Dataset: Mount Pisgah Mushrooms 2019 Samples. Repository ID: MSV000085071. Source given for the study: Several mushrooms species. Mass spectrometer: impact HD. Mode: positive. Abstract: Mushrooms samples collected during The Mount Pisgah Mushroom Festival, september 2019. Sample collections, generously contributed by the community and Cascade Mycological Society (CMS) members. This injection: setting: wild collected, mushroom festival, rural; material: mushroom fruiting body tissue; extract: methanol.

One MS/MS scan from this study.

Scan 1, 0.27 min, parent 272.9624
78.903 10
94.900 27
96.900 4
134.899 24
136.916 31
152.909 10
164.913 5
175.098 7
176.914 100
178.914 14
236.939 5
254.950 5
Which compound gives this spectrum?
Reads as inorganic or metal-containing ion. (p = 0.65)
